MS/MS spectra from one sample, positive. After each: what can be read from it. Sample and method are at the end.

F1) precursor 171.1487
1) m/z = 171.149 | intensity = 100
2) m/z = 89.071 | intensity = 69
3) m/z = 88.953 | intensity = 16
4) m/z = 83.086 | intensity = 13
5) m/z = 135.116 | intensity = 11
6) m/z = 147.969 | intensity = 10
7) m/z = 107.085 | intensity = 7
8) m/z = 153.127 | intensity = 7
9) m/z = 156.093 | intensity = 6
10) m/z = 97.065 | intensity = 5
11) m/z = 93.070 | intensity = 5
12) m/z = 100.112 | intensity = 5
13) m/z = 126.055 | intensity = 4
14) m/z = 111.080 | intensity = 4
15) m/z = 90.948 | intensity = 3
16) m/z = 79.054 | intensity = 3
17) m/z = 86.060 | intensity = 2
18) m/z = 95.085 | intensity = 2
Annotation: C9H19N2O+; most likely C9H18N2O as [M+H]+. No structure assigned. Estimated probability 0.90. Elutes at 5.4 min.
Possible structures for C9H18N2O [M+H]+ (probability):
2-amino-N-cyclohexylpropanamide, CC(N)C(=O)NC1CCCCC1 (0.13)
1-Cyclohexyl-3-ethylurea, CCNC(=O)NC1CCCCC1 (0.06)
something else (0.81)
Assigned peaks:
m/z 83.086 C6H11+ (C3H8N2O lost)
m/z 89.071 C3H9N2O+ (C6H10 lost)
m/z 93.070 C7H9+ (C2H10N2O lost)
m/z 97.065 C6H9O+ (C3H10N2 lost)
m/z 100.112 C6H14N+ (C3H5NO lost)
m/z 107.085 C8H11+ (CH8N2O lost)
m/z 111.080 C7H11O+ (C2H8N2 lost)
m/z 171.149 precursor

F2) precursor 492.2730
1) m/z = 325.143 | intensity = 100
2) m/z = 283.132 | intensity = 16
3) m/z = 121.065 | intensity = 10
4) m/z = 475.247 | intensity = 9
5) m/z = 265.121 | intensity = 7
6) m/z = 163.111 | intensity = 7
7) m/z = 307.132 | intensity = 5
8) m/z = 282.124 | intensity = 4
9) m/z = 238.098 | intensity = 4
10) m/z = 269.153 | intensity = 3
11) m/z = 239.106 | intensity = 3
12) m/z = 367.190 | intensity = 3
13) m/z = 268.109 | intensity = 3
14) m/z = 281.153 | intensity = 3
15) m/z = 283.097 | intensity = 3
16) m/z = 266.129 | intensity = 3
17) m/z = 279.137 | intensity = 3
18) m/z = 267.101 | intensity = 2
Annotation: Best ion formula, uncertain: C30H38NO5+. Estimated probability 0.61. Elutes at 5.5 min.
Assigned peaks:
m/z 121.065 C8H9O+
m/z 163.111 C11H15O+
m/z 265.121 C18H17O2+
m/z 283.132 C18H19O3+
m/z 307.132 C20H19O3+
m/z 325.143 C20H21O4+
m/z 475.247 C30H35O5+ (NH3 lost)

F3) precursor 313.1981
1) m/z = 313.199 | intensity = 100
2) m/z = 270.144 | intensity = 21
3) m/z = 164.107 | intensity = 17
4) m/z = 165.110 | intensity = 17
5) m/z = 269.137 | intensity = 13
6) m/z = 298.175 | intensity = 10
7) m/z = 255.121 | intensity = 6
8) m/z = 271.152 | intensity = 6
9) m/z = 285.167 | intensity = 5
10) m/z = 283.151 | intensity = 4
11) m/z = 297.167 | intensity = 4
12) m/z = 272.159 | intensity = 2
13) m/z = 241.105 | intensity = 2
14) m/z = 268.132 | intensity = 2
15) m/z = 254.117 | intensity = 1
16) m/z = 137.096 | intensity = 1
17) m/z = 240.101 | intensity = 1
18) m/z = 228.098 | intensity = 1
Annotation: Best ion formula, uncertain: C20H26NO2+. What was isolated is the M+1 isotope of that ion. Elutes at 5.5 min.

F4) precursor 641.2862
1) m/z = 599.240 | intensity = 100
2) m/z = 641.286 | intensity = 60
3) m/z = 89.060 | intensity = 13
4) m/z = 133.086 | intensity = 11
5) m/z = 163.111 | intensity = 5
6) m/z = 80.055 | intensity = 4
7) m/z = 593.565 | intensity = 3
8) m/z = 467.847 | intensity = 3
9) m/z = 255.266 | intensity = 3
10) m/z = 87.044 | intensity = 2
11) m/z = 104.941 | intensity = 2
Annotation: Mass differences fit C3H6 to 599.240. Fragments with one fitting formula: 133.086 C6H13O3+, 89.060 C4H9O2+. Formula candidates: C37H41N2O8+ (71% of fragment height); C25H45N4O15+ (77% of fragment height). Elutes at 5.5 min.

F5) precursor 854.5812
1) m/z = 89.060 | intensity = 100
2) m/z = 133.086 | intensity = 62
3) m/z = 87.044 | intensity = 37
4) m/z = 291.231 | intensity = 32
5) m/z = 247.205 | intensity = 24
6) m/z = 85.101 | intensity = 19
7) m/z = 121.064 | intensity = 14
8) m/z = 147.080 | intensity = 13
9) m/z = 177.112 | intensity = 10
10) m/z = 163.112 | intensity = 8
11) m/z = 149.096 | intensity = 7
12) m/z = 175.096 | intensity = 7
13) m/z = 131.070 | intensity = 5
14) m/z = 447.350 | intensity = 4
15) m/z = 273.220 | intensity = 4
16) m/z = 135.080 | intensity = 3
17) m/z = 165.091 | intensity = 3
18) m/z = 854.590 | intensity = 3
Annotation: Tentatively CCCCCCCCCc1ccc(OCCOCCOCCOCCOCCOCCOCCOCCOCCOCCOCCOCCOCCOCCO)cc1 or a related isomer (C43H80O15, [M+NH4]+). Estimated probability 0.52. Elutes at 5.5 min.
Possible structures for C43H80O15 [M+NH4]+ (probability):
CCCCCCCCCc1ccc(OCCOCCOCCOCCOCCOCCOCCOCCOCCOCCOCCOCCOCCOCCO)cc1 (0.33)
CCC(C)CCC(CC)c1ccc(OCCOCCOCCOCCOCCOCCOCCOCCOCCOCCOCCOCCOCCOCCO)cc1 (0.06)
CCCCCCC(C)(C)c1ccc(OCCOCCOCCOCCOCCOCCOCCOCCOCCOCCOCCOCCOCCOCCO)cc1 (0.04)
something else (0.57)
Assigned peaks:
m/z 85.101 C6H13+
m/z 87.044 C4H7O2+
m/z 89.060 C4H9O2+
m/z 121.064 C8H9O+
m/z 131.070 C6H11O3+
m/z 133.086 C6H13O3+
m/z 147.080 C10H11O+
m/z 149.096 C10H13O+
m/z 163.112 C11H15O+
m/z 175.096 C8H15O4+
m/z 177.112 C8H17O4+
m/z 247.205 C17H27O+
m/z 291.231 C19H31O2+
m/z 854.590 precursor

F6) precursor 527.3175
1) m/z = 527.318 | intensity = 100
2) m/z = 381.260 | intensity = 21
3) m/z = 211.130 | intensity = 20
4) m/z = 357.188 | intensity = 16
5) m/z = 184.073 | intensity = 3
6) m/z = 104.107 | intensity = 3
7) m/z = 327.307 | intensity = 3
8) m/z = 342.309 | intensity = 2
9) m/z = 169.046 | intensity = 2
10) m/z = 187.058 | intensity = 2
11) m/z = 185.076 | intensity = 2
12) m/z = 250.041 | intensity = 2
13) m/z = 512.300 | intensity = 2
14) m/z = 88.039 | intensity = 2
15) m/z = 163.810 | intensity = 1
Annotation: [M+Na]+ of C26H48O9; probably Rha-C10-C10, CCCCCCCC(CC(=O)O)OC(=O)CC(CCCCCCC)OC1OC(C)C(O)C(O)C1O or a near isomer. Likely class: Fatty Acyls. Estimated probability 0.78. Elutes at 5.5 min.
Possible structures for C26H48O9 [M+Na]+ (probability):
Rha-C10-C10, CCCCCCCC(CC(=O)O)OC(=O)CC(CCCCCCC)OC1OC(C)C(O)C(O)C1O (0.78)
something else (0.22)
Assigned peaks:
m/z 169.046 C6H10NaO4+
m/z 184.073 C9H12O4+•
m/z 187.058 C6H12NaO5+
m/z 211.130 C10H20NaO3+
m/z 357.188 C16H30NaO7+
m/z 381.260 C20H38NaO5+
m/z 527.318 precursor

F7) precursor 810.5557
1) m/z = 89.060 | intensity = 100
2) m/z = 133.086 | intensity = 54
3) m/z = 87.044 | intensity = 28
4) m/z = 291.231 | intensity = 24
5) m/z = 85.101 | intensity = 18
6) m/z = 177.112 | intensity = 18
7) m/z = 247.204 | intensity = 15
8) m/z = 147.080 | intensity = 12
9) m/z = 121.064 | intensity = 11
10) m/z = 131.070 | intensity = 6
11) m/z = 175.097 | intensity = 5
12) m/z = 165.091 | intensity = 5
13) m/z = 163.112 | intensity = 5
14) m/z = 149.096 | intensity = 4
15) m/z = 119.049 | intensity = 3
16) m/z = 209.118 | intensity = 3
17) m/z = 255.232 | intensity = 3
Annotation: Tentatively CCCCCCCCCc1ccc(OCCOCCOCCOCCOCCOCCOCCOCCOCCOCCOCCOCCOCCO)cc1 or a related isomer (C41H76O14, [M+NH4]+). Estimated probability 0.52. Elutes at 5.5 min.
Possible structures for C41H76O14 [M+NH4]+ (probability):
CCCCCCCCCc1ccc(OCCOCCOCCOCCOCCOCCOCCOCCOCCOCCOCCOCCOCCO)cc1 (0.23)
CCCCCCC(C)(C)c1ccc(OCCOCCOCCOCCOCCOCCOCCOCCOCCOCCOCCOCCOCCO)cc1 (0.05)
CCC(C)CCC(CC)c1ccc(OCCOCCOCCOCCOCCOCCOCCOCCOCCOCCOCCOCCOCCO)cc1 (0.05)
CCCCCC(C)(CC)c1ccc(OCCOCCOCCOCCOCCOCCOCCOCCOCCOCCOCCOCCOCCO)cc1 (0.03)
something else (0.64)
Assigned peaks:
m/z 85.101 C6H13+
m/z 87.044 C4H7O2+
m/z 89.060 C4H9O2+
m/z 121.064 C8H9O+
m/z 131.070 C6H11O3+
m/z 133.086 C6H13O3+
m/z 147.080 C10H11O+
m/z 163.112 C11H15O+
m/z 165.091 C10H13O2+
m/z 175.097 C8H15O4+
m/z 177.112 C8H17O4+
m/z 291.231 C19H31O2+

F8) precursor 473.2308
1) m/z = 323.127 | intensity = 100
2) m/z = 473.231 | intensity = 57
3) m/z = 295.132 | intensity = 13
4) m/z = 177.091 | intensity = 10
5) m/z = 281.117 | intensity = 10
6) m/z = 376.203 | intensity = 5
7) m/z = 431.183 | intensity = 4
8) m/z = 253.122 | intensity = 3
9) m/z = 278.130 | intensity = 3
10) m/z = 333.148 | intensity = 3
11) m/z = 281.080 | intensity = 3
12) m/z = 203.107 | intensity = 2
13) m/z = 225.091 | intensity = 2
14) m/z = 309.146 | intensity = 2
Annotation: C28H34NaO5+; most likely C28H34O5 as [M+Na]+. No structure assigned. Another ion of the same compound would help confirm this. Estimated probability 0.78. Elutes at 5.6 min.
Assigned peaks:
m/z 177.091 C11H13O2+
m/z 281.117 C18H17O3+
m/z 295.132 C19H19O3+
m/z 323.127 C20H19O4+
m/z 473.231 precursor

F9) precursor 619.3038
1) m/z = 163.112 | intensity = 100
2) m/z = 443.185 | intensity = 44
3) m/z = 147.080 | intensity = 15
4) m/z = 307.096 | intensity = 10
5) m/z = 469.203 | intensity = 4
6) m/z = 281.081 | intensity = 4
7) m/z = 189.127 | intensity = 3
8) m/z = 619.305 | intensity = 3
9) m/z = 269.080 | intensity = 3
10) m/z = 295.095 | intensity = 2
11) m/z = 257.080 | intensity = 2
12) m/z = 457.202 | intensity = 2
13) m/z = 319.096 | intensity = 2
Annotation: Formula candidates: C40H43O6+ (96% of fragment height). Top candidate: [M+H]+ of C40H42O6. Under C40H43O6+: fragment formulas: 443.185 C28H27O5+, 307.096 C19H15O4+, 163.112 C11H15O+, 147.080 C10H11O+. Elutes at 5.6 min.

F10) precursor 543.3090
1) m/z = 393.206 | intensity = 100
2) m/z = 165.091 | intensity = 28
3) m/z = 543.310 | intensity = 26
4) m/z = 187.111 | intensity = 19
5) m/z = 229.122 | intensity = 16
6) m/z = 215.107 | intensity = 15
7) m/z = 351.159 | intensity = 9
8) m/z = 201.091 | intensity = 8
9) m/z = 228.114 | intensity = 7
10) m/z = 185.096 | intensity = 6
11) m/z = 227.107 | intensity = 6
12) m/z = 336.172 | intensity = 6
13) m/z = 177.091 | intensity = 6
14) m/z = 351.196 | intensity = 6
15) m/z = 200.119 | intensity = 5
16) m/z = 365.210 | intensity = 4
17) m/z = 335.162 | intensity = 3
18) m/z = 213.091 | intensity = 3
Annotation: Formula candidates: C35H43O5+ (95% of fragment height). Under C35H43O5+: fragment formulas: 393.206 C25H29O4+, 365.210 C24H29O3+, 351.196 C23H27O3+, 351.159 C22H23O4+, 229.122 C15H17O2+, 227.107 C15H15O2+, 215.107 C14H15O2+, 201.091 C13H13O2+, 187.111 C13H15O+, 185.096 C13H13O+, 177.091 C11H13O2+, 165.091 C10H13O2+. Elutes at 5.7 min.

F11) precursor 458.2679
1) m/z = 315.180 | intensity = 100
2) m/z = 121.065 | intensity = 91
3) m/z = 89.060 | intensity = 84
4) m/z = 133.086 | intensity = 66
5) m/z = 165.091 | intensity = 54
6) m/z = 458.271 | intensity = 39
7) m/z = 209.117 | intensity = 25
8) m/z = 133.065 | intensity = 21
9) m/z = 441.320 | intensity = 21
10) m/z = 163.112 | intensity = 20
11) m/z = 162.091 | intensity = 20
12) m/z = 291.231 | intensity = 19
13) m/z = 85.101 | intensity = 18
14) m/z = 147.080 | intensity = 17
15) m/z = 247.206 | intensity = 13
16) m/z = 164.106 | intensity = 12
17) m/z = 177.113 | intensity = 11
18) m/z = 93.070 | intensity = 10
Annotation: Fragments with one fitting formula: 165.091 C10H13O2+, 163.112 C11H15O+, 133.086 C6H13O3+, 121.065 C8H9O+, 93.070 C7H9+, 89.060 C4H9O2+, 85.101 C6H13+. Possible markers: 133.086 (polyethylene glycol unit), 89.060 (polyethylene glycol unit). Elutes at 5.7 min.

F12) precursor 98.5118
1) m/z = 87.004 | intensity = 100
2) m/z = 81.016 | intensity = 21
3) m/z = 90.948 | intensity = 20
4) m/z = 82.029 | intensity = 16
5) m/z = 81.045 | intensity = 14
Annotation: Unassigned. Elutes at 5.7 min.

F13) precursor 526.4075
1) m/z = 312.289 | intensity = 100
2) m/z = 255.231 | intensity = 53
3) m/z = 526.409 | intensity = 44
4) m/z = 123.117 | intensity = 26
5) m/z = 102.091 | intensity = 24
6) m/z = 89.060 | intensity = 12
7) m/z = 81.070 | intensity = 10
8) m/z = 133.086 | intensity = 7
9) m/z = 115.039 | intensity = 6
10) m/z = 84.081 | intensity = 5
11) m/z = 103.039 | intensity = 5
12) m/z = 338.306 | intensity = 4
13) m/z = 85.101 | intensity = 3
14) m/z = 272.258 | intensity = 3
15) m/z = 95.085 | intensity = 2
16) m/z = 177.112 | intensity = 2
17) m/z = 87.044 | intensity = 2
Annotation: Formula candidates: C30H56NO6+ (100% of fragment height). Under C30H56NO6+: peaks explained: 338.306 C21H40NO2+, 312.289 C19H38NO2+, 255.231 C16H31O2+, 123.117 C9H15+, 115.039 C5H7O3+, 103.039 C4H7O3+, 81.070 C6H9+. Elutes at 5.7 min.

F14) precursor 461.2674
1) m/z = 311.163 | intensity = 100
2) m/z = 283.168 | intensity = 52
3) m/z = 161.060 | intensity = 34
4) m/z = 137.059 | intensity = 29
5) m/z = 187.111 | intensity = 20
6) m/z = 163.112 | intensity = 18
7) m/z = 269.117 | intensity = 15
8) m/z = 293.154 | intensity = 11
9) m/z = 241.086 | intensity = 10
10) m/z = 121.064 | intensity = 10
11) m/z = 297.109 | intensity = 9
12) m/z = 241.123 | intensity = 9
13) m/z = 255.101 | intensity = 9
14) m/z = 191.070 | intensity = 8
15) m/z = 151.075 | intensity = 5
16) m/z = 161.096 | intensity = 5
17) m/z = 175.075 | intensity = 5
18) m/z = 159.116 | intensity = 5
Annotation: Formula candidates: C30H37O4+ (90% of fragment height). Under C30H37O4+: main product ions: 311.163 C20H23O3+, 293.154 C20H21O2+, 283.168 C19H23O2+, 269.117 C17H17O3+, 255.101 C16H15O3+, 241.123 C16H17O2+, 241.086 C15H13O3+, 191.070 C11H11O3+, 187.111 C13H15O+, 175.075 C11H11O2+, 163.112 C11H15O+, 161.096 C11H13O+, 161.060 C10H9O2+, 159.116 C12H15+, 151.075 C9H11O2+, 137.059 C8H9O2+, 121.064 C8H9O+. Elutes at 5.8 min.

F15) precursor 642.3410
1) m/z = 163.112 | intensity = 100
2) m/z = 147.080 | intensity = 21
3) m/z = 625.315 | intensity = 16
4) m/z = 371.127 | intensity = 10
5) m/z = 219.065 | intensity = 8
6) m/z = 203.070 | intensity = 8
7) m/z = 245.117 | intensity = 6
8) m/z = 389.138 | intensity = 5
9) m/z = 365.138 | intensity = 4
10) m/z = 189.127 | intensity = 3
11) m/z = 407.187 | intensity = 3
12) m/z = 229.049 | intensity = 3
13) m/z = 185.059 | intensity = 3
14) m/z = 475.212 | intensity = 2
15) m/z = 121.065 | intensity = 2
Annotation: Mass differences fit NH3 to 625.315. Formula candidates: C39H48NO7+ (98% of fragment height); C31H52N3O9S+ (100% of fragment height). Under C39H48NO7+: assigned ions: 625.315 C39H45O7+, 389.138 C24H21O5+, 371.127 C24H19O4+, 365.138 C22H21O5+, 245.117 C15H17O3+, 219.065 C12H11O4+, 203.070 C12H11O3+, 163.112 C11H15O+, 147.080 C10H11O+. Elutes at 5.8 min.

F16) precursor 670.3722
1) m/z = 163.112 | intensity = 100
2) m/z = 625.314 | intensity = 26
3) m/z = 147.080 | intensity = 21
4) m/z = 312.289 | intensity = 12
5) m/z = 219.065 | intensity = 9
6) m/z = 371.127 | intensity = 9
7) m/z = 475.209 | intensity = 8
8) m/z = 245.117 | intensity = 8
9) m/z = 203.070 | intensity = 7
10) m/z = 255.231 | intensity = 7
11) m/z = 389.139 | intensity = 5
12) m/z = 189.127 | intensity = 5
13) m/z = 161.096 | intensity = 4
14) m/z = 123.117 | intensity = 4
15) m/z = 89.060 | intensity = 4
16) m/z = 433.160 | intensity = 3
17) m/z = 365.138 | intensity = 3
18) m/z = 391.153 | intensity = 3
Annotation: Mass differences fit C2H7N to 625.314. Formula candidates: C41H52NO7+ (92% of fragment height). Top candidate: [M+H]+ of C41H51NO7. Under C41H52NO7+: peaks explained: 625.314 C39H45O7+, 389.139 C24H21O5+, 371.127 C24H19O4+, 312.289 C19H38NO2+, 255.231 C16H31O2+, 245.117 C15H17O3+, 219.065 C12H11O4+, 203.070 C12H11O3+, 189.127 C13H17O+, 163.112 C11H15O+, 161.096 C11H13O+, 147.080 C10H11O+. Elutes at 5.8 min.

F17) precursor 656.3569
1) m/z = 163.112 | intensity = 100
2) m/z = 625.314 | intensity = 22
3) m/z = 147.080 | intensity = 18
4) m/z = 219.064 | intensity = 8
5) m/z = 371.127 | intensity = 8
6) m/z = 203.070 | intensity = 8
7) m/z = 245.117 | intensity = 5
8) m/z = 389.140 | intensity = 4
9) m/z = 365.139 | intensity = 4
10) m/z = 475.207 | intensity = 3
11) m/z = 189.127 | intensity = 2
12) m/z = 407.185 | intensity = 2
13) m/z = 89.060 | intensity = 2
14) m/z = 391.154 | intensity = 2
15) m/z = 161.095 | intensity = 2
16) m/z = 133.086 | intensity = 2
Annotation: Mass differences fit CH5N to 625.314. Fragments with one fitting formula: 163.112 C11H15O+. Elutes at 5.8 min.

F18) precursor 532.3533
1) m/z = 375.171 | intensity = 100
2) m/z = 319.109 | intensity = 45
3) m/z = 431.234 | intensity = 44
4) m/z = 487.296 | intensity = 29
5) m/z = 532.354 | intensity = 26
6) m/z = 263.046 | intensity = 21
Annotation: Mass differences fit C2H7N to 487.296. Formula candidates: C31H51NO4P+ (100% of fragment height). Elutes at 6.0 min.

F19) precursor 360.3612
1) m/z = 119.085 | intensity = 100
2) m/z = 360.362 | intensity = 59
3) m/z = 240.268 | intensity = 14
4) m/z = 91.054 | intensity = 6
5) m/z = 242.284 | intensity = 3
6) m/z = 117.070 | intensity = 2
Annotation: Tentatively (4-ethylphenyl)methyl-dimethyl-tetradecylazanium, CCCCCCCCCCCCCC[N+](C)(C)Cc1ccc(CC)cc1 or a related isomer (C25H46N, [M]+). Estimated probability 0.62. Elutes at 6.1 min.
Possible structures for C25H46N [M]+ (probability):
(4-ethylphenyl)methyl-dimethyl-tetradecylazanium, CCCCCCCCCCCCCC[N+](C)(C)Cc1ccc(CC)cc1 (0.62)
something else (0.38)
Assigned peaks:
m/z 91.054 C7H7+
m/z 119.085 C9H11+
m/z 240.268 C16H34N+
m/z 360.362 precursor

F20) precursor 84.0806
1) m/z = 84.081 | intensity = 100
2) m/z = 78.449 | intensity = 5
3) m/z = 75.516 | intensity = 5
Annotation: The ion is C5H10N+. A better scan would help confirm this. Elutes at 6.1 min.

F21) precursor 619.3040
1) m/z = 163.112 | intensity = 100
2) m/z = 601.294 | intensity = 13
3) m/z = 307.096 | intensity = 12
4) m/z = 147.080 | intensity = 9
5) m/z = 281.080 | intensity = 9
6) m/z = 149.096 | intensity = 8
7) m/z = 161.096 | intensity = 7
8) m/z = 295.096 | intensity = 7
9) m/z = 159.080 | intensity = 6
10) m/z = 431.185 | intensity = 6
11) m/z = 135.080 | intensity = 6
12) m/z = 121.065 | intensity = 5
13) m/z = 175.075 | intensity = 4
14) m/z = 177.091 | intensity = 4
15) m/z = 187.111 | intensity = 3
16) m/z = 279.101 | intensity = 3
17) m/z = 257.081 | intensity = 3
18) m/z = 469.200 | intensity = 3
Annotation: Mass differences fit H2O to 601.294. Formula candidates: C40H43O6+ (100% of fragment height). Top candidate: [M+H]+ of C40H42O6. Under C40H43O6+: fragments: 601.294 C40H41O5+, 431.185 C27H27O5+, 307.096 C19H15O4+, 295.096 C18H15O4+, 281.080 C17H13O4+, 163.112 C11H15O+, 161.096 C11H13O+, 159.080 C11H11O+, 149.096 C10H13O+, 147.080 C10H11O+, 135.080 C9H11O+, 121.065 C8H9O+. Elutes at 6.2 min.

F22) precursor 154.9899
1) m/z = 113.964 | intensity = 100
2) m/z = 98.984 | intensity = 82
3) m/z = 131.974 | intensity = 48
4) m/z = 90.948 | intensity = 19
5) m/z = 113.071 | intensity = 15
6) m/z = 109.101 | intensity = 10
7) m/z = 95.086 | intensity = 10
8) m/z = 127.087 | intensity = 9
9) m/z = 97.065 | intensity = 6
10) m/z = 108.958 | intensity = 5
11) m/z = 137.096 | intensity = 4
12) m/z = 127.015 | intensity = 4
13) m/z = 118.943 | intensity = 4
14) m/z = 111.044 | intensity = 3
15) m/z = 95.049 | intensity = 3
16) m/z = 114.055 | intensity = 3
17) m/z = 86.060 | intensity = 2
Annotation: Reads as inorganic or metal-containing ion. Estimated probability 0.80. Elutes at 6.2 min.

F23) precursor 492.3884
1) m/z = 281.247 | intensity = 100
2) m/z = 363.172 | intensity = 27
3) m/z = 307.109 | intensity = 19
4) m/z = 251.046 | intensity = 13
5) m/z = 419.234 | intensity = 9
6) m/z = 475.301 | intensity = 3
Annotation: Best ion formula, uncertain: C26H54NO7+. Some main peaks are unassigned, so the spectrum may be mixed. Elutes at 6.3 min.

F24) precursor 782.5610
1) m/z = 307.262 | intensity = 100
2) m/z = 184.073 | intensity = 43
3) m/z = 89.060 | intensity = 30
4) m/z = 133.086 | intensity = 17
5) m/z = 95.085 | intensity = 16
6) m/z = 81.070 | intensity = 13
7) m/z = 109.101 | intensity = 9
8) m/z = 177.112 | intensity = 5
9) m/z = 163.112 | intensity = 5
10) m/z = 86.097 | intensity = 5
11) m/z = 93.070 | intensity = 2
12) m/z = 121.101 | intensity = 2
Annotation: Fragments with one fitting formula: 163.112 C11H15O+, 133.086 C6H13O3+, 109.101 C8H13+, 95.085 C7H11+, 89.060 C4H9O2+, 81.070 C6H9+. Possible markers: 133.086 (polyethylene glycol unit), 89.060 (polyethylene glycol unit). Elutes at 6.3 min.

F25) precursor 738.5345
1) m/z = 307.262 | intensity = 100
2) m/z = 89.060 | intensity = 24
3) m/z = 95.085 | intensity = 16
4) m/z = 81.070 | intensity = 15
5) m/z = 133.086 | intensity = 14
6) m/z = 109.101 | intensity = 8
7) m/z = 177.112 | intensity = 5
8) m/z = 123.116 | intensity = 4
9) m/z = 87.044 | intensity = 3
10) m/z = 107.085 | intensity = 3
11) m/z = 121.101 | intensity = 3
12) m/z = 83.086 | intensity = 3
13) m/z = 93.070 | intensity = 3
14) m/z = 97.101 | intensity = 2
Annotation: Tentatively CCCCCC=CCC=CCCCCCCCC(=O)OCCOCCOCCOCCOCCOCCOCCOCCOCCOCCO or a related isomer (C38H72O12, [M+NH4]+). Estimated probability 0.66. Elutes at 6.3 min.
Possible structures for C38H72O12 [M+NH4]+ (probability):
CCCCCC=CCC=CCCCCCCCC(=O)OCCOCCOCCOCCOCCOCCOCCOCCOCCOCCO (0.66)
something else (0.34)
Assigned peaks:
m/z 81.070 C6H9+
m/z 89.060 C4H9O2+
m/z 95.085 C7H11+
m/z 109.101 C8H13+
m/z 133.086 C6H13O3+
m/z 177.112 C8H17O4+
m/z 307.262 C20H35O2+

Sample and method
Sample origin: Homo sapiens
Instrument: Q Exactive
Method: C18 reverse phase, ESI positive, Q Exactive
Material: tooth powder
Clinical group: no disease reported
Extract: methanol-water (1:1)
Title: phase2 1000 teeth
